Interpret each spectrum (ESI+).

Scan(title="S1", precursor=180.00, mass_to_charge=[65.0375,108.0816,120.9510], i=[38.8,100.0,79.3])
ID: Likely inorganic or metal-containing ion. This scan alone may not settle the call. Confidence 0.78. Retention 2.2 min.

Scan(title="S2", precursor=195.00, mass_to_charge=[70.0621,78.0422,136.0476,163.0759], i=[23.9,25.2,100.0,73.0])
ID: Likely inorganic or metal-containing ion. This scan alone may not settle the call. Confidence 0.78. Retention 2.2 min.

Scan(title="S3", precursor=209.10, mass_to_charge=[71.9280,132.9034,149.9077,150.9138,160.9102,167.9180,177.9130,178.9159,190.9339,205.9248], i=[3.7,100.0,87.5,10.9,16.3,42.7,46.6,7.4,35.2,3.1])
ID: Likely inorganic or metal-containing ion. Confidence 0.80. The spectrum may be mixed. Retention 2.2 min.

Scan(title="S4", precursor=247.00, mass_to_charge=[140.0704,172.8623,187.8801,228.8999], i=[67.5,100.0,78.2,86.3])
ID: Likely inorganic or metal-containing ion. This scan alone may not settle the call. Confidence 0.78. Retention 2.2 min.

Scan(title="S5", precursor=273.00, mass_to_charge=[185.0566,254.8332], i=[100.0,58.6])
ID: Likely inorganic or metal-containing ion. This scan alone may not settle the call. Confidence 0.78. Retention 2.2 min.

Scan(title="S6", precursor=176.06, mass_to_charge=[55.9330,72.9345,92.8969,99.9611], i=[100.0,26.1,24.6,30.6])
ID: Likely inorganic or metal-containing ion. This scan alone may not settle the call. Confidence 0.78. Retention 2.2 min.

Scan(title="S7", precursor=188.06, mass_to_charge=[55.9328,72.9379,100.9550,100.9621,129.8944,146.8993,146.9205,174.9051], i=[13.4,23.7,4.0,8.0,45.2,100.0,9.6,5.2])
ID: Likely inorganic or metal-containing ion. Confidence 0.80. Retention 2.2 min.

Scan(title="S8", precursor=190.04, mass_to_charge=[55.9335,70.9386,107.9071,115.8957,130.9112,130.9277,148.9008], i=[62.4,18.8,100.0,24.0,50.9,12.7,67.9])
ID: Likely inorganic or metal-containing ion. This scan alone may not settle the call. Confidence 0.78. Retention 2.2 min.

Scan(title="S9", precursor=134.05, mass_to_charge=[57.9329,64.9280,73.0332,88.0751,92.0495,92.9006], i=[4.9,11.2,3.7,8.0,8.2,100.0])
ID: Likely inorganic or metal-containing ion. Confidence 0.80. Retention 2.2 min.

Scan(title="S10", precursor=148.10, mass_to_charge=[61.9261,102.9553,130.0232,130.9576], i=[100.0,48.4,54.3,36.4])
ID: Likely inorganic or metal-containing ion. This scan alone may not settle the call. Confidence 0.78. Retention 2.2 min.

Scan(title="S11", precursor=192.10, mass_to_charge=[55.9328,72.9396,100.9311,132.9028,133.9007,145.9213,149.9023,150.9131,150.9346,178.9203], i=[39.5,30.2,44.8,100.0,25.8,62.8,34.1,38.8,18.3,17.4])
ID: Likely inorganic or metal-containing ion. Confidence 0.80. Retention 2.2 min.

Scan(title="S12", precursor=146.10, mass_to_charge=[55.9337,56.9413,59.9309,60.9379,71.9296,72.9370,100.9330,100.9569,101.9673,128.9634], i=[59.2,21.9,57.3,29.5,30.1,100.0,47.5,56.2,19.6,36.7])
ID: Likely inorganic or metal-containing ion. Confidence 0.80. Retention 2.2 min.

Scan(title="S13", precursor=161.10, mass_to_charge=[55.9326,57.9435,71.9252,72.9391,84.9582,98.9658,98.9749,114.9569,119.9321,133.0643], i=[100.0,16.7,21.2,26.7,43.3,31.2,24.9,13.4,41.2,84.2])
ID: Likely inorganic or metal-containing ion. This scan alone may not settle the call. Confidence 0.78. Retention 2.2 min.

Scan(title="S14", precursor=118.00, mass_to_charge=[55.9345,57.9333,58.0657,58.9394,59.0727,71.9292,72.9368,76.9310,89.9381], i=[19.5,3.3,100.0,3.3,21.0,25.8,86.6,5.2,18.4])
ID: Likely inorganic or metal-containing ion. Confidence 0.80. Retention 2.2 min.

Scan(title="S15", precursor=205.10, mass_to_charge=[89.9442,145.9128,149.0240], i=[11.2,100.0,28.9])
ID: Likely inorganic or metal-containing ion. This scan alone may not settle the call. Confidence 0.78. Retention 2.2 min.

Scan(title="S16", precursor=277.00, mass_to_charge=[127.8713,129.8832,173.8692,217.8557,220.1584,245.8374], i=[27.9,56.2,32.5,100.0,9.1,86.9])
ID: Likely inorganic or metal-containing ion. This scan alone may not settle the call. Confidence 0.78. Retention 2.2 min.

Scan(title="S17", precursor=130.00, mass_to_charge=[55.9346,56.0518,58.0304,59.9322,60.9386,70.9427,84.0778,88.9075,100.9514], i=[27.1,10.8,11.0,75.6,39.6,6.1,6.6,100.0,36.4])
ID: Likely inorganic or metal-containing ion. Confidence 0.80. Retention 2.2 min.

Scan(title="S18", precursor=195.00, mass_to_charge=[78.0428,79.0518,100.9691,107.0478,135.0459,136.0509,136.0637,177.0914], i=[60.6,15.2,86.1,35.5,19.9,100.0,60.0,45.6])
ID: Likely inorganic or metal-containing ion. This scan alone may not settle the call. Confidence 0.78. Retention 2.2 min.

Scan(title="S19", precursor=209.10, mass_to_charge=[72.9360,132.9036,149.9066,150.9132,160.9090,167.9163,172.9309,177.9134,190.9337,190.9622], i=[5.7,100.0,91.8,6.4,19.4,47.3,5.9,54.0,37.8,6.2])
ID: Likely inorganic or metal-containing ion. Confidence 0.80. Retention 2.2 min.

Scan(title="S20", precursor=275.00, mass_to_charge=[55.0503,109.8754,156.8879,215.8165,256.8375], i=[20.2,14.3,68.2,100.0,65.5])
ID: Likely inorganic or metal-containing ion. This scan alone may not settle the call. Confidence 0.78. Retention 2.2 min.

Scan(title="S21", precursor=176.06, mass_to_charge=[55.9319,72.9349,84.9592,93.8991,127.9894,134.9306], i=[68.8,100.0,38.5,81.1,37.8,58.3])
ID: Likely inorganic or metal-containing ion. Confidence 0.80. Retention 2.3 min.

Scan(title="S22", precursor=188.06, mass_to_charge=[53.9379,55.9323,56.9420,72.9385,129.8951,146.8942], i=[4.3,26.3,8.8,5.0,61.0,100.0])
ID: Likely inorganic or metal-containing ion. Confidence 0.80. Retention 2.3 min.

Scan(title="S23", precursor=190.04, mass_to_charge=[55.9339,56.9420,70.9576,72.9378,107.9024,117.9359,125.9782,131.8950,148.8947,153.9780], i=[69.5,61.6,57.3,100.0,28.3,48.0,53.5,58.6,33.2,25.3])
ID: Likely inorganic or metal-containing ion. This scan alone may not settle the call. Confidence 0.78. Retention 2.3 min.

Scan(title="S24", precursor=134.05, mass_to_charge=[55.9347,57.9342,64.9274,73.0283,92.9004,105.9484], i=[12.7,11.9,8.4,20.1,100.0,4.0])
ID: Likely inorganic or metal-containing ion. This scan alone may not settle the call. Confidence 0.78. Retention 2.3 min.

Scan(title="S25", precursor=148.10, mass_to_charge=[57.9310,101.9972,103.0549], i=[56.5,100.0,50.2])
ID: Likely inorganic or metal-containing ion. This scan alone may not settle the call. Confidence 0.78. Retention 2.3 min.

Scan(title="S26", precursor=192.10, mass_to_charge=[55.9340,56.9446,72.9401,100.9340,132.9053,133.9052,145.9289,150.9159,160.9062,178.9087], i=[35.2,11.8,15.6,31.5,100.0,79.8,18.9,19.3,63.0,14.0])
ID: Likely inorganic or metal-containing ion. Confidence 0.80. Retention 2.3 min.

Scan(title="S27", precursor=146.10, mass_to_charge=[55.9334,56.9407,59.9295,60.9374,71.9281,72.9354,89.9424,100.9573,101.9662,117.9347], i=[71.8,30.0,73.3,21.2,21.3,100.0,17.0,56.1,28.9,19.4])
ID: Likely inorganic or metal-containing ion. Confidence 0.80. Retention 2.3 min.

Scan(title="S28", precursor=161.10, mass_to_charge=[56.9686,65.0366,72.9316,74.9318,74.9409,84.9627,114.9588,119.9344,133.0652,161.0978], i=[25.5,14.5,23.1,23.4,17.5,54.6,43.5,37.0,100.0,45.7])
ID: Likely inorganic or metal-containing ion. This scan alone may not settle the call. Confidence 0.78. Retention 2.3 min.

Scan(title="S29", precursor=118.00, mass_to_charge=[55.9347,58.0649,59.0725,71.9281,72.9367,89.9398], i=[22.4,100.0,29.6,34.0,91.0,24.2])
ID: Likely inorganic or metal-containing ion. Confidence 0.80. Retention 2.3 min.

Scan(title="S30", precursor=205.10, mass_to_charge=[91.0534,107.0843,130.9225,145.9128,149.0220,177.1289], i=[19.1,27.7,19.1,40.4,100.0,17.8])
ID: Likely inorganic or metal-containing ion. This scan alone may not settle the call. Confidence 0.78. Retention 2.3 min.

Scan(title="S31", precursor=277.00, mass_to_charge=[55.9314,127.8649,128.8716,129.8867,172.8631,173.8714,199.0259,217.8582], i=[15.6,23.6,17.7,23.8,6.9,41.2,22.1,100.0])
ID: Likely inorganic or metal-containing ion. Confidence 0.80. Retention 2.3 min.

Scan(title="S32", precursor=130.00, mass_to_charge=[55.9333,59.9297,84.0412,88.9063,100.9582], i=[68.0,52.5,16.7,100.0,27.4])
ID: Likely inorganic or metal-containing ion. Confidence 0.80. Retention 2.3 min.

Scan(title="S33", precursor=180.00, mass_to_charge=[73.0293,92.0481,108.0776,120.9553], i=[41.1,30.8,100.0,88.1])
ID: Likely inorganic or metal-containing ion. This scan alone may not settle the call. Confidence 0.78. Retention 2.3 min.

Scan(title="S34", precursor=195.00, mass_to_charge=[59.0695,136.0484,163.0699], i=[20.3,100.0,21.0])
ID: Likely inorganic or metal-containing ion. This scan alone may not settle the call. Confidence 0.78. The spectrum may be mixed. Retention 2.3 min.

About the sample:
Acquired on: ABI Sciex 5600 TripleTOF
Run type: standard
Sample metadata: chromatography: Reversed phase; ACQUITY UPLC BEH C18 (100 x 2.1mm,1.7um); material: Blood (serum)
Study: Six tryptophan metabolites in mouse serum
